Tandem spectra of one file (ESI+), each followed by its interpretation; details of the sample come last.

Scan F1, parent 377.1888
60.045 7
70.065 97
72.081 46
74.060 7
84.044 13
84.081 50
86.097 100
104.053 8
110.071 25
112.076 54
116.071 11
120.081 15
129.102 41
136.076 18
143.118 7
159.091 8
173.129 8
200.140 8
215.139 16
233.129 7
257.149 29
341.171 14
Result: Ranked ion formulas (unconfirmed): C20H29N2O3S+ 0.20. Fragments with one fitting formula: 173.129 C8H17N2O2+, 159.091 C10H11N2+, 143.118 C7H15N2O+, 136.076 C8H10NO+, 129.102 C6H13N2O+, 120.081 C8H10N+, 116.071 C5H10NO2+, 112.076 C6H10NO+, 110.071 C5H8N3+, 86.097 C5H12N+, 84.081 C5H10N+, 84.044 C4H6NO+, 74.060 C3H8NO+, 72.081 C4H10N+, 70.065 C4H8N+, 60.045 C2H6NO+. RT = 2.1 min

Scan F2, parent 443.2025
70.065 100 C4H8N+
71.069 7
72.081 35 C4H10N+
84.045 7 C4H6NO+
84.081 21 C5H10N+
86.097 61 C5H12N+
110.071 7
116.071 7 C5H10NO2+
127.087 6 C6H11N2O+
129.102 33 C6H13N2O+
136.076 19 C8H10NO+
143.118 8 C7H15N2O+
155.082 32 C7H11N2O2+
169.134 9 C9H17N2O+
178.086 22 C10H12NO2+
183.150 8 C10H19N2O+
197.129 6 C10H17N2O2+
212.103 13
213.087 6 C9H13N2O4+
283.177 7
323.160 8 C16H23N2O5+
343.198 10
Result: Best ion formula, uncertain: C20H31N2O9+. Another ion of the same compound would help confirm this. RT = 2.3 min

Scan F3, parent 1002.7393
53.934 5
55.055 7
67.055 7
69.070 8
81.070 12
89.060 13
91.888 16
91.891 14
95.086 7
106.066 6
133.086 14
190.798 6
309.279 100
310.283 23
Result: Fragments with one fitting formula: 133.086 C6H13O3+, 106.066 C7H8N+, 95.086 C7H11+, 89.060 C4H9O2+, 81.070 C6H9+, 69.070 C5H9+, 67.055 C5H7+, 55.055 C4H7+. RT = 7.9 min

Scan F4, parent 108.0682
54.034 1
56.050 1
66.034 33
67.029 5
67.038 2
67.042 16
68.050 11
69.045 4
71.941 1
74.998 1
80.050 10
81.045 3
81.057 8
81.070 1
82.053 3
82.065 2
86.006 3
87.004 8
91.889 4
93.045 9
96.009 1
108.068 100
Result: Losses from the precursor: HCN to 81.057. Fragments with one fitting formula: 93.045 C5H5N2+, 81.045 C4H5N2+, 80.050 C5H6N+, 69.045 C3H5N2+, 68.050 C4H6N+, 67.029 C3H3N2+, 66.034 C4H4N+. RT = 8.3 min

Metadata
Sample origin: Bifidobacterium adolescentis
Mass spectrometer: Q Exactive
Preparation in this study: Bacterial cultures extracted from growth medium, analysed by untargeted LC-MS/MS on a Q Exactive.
Sample: material: bacterial culture; strain: G000010425 | Bifidobacterium adolescentis L2-32; time: 0 h; treatment: no bile acids (control)
Data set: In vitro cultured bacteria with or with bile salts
